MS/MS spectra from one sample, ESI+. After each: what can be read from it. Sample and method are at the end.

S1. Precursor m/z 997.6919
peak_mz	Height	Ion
335.218	1000
349.196	854
699.437	607
671.469	595
685.458	590	C39H66NaO8+
55.055	479	C4H7+
350.195	463
81.069	417	C6H9+
69.068	411
67.053	329
95.084	327
700.434	324
671.493	321
672.472	298
389.218	297	C19H33O8+
686.454	279
703.465	254
107.081	167
353.221	157
687.450	155	C40H63O9+
997.689	153	precursor
113.094	151
Best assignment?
Ion C57H98NaO12+, likely [M+Na]+ of C57H98O12; structure open. Class: Glycerolipids. It comes off at 3.4 min.

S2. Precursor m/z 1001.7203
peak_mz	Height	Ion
353.226	1000
689.484	744
335.214	647
703.471	539
704.473	423
1001.709	352
671.474	329
95.086	279	C7H11+
354.227	258
690.491	243
672.486	228
393.253	206
67.054	205	C5H7+
57.068	204	C4H9+
336.216	186
81.068	185
99.078	177	C6H11O+
141.124	175
107.086	170	C8H11+
705.472	161
55.053	159	C4H7+
113.095	152	C7H13O+
What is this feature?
Tentative composition C57H102NaO12+. It comes off at 3.4 min.

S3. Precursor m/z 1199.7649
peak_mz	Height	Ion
1199.764	1000	precursor
219.172	373
921.574	127
220.176	96
341.016	70	C13H9O11+
922.573	55
900.603	42
266.998	40
221.078	39
207.027	29
147.062	25
923.561	24
355.075	23
73.047	23
137.126	22
622.319	21
140.065	20
324.983	20
79.055	19	C6H7+
203.138	18	C12H20NaO+
83.045	18
923.598	18
Annotation?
Likely Antioxidant 1010, CC(C)(C)c1cc(CCC(=O)OCC(COC(=O)CCc2cc(C(C)(C)C)c(O)c(C(C)(C)C)c2)(COC(=O)CCc2cc(C(C)(C)C)c(O)c(C(C)(C)C)c2)COC(=O)CCc2cc(C(C)(C)C)c(O)c(C(C)(C)C)c2)cc(C(C)(C)C)c1O (C73H108O12, [M+Na]+). Class: Carboxylic acids and derivatives. A better scan would help confirm this. It comes off at 3.4 min.
Ranked candidates for C73H108O12 [M+Na]+: Antioxidant 1010, CC(C)(C)c1cc(CCC(=O)OCC(COC(=O)CCc2cc(C(C)(C)C)c(O)c(C(C)(C)C)c2)(COC(=O)CCc2cc(C(C)(C)C)c(O)c(C(C)(C)C)c2)COC(=O)CCc2cc(C(C)(C)C)c(O)c(C(C)(C)C)c2)cc(C(C)(C)C)c1O 86%; something else 14%

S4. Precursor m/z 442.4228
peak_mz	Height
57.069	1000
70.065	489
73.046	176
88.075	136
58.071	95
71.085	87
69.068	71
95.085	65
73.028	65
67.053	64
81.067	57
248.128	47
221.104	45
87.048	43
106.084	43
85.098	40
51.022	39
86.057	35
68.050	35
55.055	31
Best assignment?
Candidate ion formulas, none certain: C27H56NO3+, score 0.58. If right, neutral C27H55NO3, [M+H]+. Assuming C27H56NO3+: fragments: 95.085 C7H11+, 88.075 C4H10NO+, 73.028 C3H5O2+, 71.085 C5H11+, 70.065 C4H8N+, 69.068 C5H9+, 67.053 C5H7+, 57.069 C4H9+. It comes off at 3.4 min.

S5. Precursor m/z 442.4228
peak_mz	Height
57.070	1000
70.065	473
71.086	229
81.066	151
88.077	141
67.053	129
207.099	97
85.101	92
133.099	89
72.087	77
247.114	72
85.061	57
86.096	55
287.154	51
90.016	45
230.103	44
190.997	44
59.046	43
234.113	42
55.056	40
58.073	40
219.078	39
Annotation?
Candidate ion formulas, none certain: C27H56NO3+, score 0.67. If right, neutral C27H55NO3, [M+H]+. Assuming C27H56NO3+: fragment formulas: 88.077 C4H10NO+, 86.096 C5H12N+, 85.101 C6H13+, 71.086 C5H11+, 70.065 C4H8N+, 67.053 C5H7+, 57.070 C4H9+. It comes off at 3.5 min.

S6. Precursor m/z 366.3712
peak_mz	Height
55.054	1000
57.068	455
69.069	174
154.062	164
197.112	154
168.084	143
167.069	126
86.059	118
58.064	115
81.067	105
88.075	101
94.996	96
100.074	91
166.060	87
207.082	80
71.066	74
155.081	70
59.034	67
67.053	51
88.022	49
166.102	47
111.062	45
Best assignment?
Candidate ion formulas, none certain: C24H48NO+, score 0.73. If right, neutral C24H47NO, [M+H]+. Assuming C24H48NO+: peaks explained: 100.074 C5H10NO+, 88.075 C4H10NO+, 86.059 C4H8NO+, 69.069 C5H9+, 67.053 C5H7+, 58.064 C3H8N+, 57.068 C4H9+, 55.054 C4H7+. It comes off at 3.4 min.

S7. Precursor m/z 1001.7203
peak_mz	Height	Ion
353.226	1000
689.488	668
703.468	500	C39H68NaO9+
335.217	426	C18H32NaO4+
1001.716	398	precursor
690.494	271
704.474	260
109.100	239
671.477	210
672.481	207
354.229	206
57.070	202	C4H9+
81.070	173	C6H9+
336.219	145
113.096	145	C7H13O+
393.261	134
93.069	119	C7H9+
167.100	111
121.097	111
67.053	101
705.476	88
706.467	84
Which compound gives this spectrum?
Tentative composition C57H102NaO12+. It comes off at 3.5 min.

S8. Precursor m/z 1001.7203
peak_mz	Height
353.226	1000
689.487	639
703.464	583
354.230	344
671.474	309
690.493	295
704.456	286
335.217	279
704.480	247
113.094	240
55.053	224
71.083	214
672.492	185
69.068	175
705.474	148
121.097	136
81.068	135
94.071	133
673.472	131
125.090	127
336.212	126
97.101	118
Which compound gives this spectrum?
Low-mass fragments fit 97.101 C7H13+, 55.053 C4H7+. It comes off at 3.5 min.

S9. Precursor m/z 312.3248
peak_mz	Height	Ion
72.043	1000	C3H6NO+
55.052	280
55.017	230	C3H3O+
57.032	199	C3H5O+
100.075	191	C5H10NO+
80.056	108
56.062	93
129.063	91
70.066	81	C4H8N+
79.051	67
Identity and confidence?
Ion C20H42NO+, likely [M+H]+ of C20H41NO; structure open. Class: Fatty Acyls. It comes off at 3.5 min.

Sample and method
Source: Antarctic bacteria
Mass spectrometer: Agilent QTOF
This injection: medium: M2
Title: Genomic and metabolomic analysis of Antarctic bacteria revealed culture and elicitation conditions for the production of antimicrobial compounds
